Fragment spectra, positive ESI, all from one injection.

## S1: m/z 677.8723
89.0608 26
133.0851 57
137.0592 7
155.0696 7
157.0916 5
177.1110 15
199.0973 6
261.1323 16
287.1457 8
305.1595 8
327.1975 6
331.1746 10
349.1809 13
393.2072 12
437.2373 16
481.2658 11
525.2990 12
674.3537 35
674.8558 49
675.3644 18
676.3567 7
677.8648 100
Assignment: Unknown. Retention 236 s.

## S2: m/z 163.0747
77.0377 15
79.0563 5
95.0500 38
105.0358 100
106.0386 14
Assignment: Tentative composition C10H11O2+. This scan alone may not settle the call. Some main peaks are unassigned, so the spectrum may be mixed. Retention 273 s.

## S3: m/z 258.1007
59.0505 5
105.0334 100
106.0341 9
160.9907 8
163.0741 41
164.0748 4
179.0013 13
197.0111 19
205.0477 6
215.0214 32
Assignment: Likely calcium adduct ion: CaC10H20NO4+. Estimated probability 0.52. Retention 276 s.

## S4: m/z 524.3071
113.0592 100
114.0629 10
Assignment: The ion is C24H46NO11+. Estimated probability 0.92. Retention 314 s.
Possible structures for C24H42O11 [M+NH4]+ (probability): C=C(C)C(=O)OCCOCCOCCOCCOCCOCCOCCOCCOC(=O)C(=C)C: 0.22; COCC(CC1OC(=O)C(C)C(O)C1C)OC1CC(O)C(OC2CC(OC)C(O)C(C)O2)C(C)O1: 0.03; other: 0.75
Annotated peaks: 113.0592 C6H9O2+

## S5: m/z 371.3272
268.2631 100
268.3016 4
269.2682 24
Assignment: Tentative composition C21H43N2O3+. Estimated probability 0.77. Retention 350 s.
Annotated peaks: 268.2631 C17H34NO+

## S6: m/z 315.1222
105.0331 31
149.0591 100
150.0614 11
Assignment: [M+H]+ of C18H18O5, probably Diethylene glycol dibenzoate, O=C(OCCOCCOC(=O)c1ccccc1)c1ccccc1. Estimated probability 0.84. Retention 362 s.
Possible structures for C18H18O5 [M+H]+ (probability): Diethylene glycol dibenzoate, O=C(OCCOCCOC(=O)c1ccccc1)c1ccccc1: 0.84; other: 0.16
Annotated peaks: 105.0331 C7H5O+ benzoyl; 149.0591 C9H9O2+

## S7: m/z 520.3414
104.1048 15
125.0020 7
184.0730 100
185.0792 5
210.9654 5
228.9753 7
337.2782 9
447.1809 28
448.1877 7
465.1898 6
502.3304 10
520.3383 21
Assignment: Tentatively the lipid LPC 18:2 (C26H50NO7P, [M+H]+). Estimated probability 0.64. Retention 378 s.
Annotated peaks: 184.0730 C5H15NO4P+; 502.3304 C26H49NO6P+ (loss of H2O); 520.3383 C26H51NO7P+ precursor

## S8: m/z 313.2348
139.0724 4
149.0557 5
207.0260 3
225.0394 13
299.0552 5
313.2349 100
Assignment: Likely siloxane background ion. This scan alone may not settle the call. Estimated probability 0.93. Retention 391 s.

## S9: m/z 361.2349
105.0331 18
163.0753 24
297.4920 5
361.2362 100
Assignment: Tentative composition C20H34NaO4+. This scan alone may not settle the call. Estimated probability 0.72. Retention 402 s.
Annotated peaks: 105.0331 C7H5O+; 163.0753 C10H11O2+; 361.2362 C20H34NaO4+ precursor

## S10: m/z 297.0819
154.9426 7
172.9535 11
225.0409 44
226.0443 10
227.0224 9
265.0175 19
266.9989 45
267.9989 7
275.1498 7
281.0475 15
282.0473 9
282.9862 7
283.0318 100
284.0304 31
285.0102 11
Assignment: Likely siloxane background ion. Estimated probability 0.95. Retention 419 s.

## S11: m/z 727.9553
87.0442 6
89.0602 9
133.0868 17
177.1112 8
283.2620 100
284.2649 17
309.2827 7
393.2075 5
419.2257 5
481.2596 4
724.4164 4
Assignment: Fragments with one fitting formula: 133.0868 C6H13O3+, 89.0602 C4H9O2+, 87.0442 C4H7O2+. Possible markers: 133.0868 (polyethylene glycol unit). Retention 451 s.

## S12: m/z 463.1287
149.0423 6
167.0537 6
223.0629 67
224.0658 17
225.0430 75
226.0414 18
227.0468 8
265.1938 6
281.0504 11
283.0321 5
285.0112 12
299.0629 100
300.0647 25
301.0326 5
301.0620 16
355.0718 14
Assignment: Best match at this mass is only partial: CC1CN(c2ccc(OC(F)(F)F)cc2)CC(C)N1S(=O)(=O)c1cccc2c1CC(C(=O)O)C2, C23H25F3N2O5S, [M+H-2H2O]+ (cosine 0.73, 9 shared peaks). Retention 467 s.

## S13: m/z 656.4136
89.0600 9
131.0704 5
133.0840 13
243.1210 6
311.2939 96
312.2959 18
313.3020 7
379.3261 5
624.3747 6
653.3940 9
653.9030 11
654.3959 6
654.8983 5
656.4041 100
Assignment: Fragments with one fitting formula: 131.0704 C6H11O3+, 89.0600 C4H9O2+. Retention 489 s.

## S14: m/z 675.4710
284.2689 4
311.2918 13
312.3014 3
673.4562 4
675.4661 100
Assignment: Tentative composition C34H68NaO11+. Another ion of the same compound would help confirm this. Retention 499 s.

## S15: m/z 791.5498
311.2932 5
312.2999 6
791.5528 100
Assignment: The ion is C40H80NaO13+. Another ion of the same compound would help confirm this. Retention 534 s.

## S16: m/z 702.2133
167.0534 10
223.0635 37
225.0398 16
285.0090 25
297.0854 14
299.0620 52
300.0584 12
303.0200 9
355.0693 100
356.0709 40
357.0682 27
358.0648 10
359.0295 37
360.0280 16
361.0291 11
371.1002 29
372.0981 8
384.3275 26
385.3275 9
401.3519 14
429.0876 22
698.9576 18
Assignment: Likely siloxane background ion. Estimated probability 0.95. Retention 573 s.

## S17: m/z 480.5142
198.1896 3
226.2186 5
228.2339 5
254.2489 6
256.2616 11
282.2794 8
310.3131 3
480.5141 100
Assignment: The ion is C32H66NO+. This scan alone may not settle the call. Retention 599 s.

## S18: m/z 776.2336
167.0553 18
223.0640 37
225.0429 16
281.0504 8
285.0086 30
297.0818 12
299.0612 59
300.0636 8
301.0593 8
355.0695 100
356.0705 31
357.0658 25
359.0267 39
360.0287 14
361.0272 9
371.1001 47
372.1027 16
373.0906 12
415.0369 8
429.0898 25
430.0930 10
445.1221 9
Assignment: Likely siloxane background ion. Estimated probability 0.95. Retention 601 s.

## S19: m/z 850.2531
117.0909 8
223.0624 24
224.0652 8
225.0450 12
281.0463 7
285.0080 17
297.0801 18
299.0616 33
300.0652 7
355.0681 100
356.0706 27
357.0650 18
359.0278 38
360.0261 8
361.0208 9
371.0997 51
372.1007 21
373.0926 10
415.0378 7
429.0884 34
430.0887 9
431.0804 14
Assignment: Likely siloxane background ion. Estimated probability 0.95. Retention 629 s.

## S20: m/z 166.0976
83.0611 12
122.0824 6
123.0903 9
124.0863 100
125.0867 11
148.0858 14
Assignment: Likely formula C8H11N3O ([M+H]+, ion C8H12N3O+). Estimated probability 0.87. Retention 730 s.
Possible structures for C8H11N3O [M+H]+ (probability): N-(2,5-dimethylpyrimidin-4-yl)acetamide, CC(=O)Nc1nc(C)ncc1C (in silico): 0.09; CC(=O)Nc1cnc(C)nc1C (in silico): 0.04; CC(=O)Nc1nc(C)cnc1C (in silico): 0.04; other: 0.83
Annotated peaks: 83.0611 C4H7N2+ (loss of C4H5NO); 124.0863 C6H10N3+ (loss of C2H2O); 148.0858 C8H10N3+ (loss of H2O)

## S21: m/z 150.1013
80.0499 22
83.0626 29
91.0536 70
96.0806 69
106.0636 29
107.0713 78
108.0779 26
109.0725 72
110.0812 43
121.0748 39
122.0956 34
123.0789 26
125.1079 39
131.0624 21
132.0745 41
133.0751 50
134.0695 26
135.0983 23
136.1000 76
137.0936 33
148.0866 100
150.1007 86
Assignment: Mass differences fit NH3 to 133.0751. Fragments with one fitting formula: 148.0866 C8H10N3+, 133.0751 C8H9N2+, 122.0956 C8H12N+, 96.0806 C6H10N+, 91.0536 C7H7+, 80.0499 C5H6N+. Possible markers: 91.0536 (benzyl or tropylium). Retention 731 s.

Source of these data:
Species: Leptospira
Mass spectrometer: maXis
Strain: Manilae
Method: C18 LC-MS/MS positive mode, maXis
Medium: minimal medium
Dataset: Leptospira-media-test
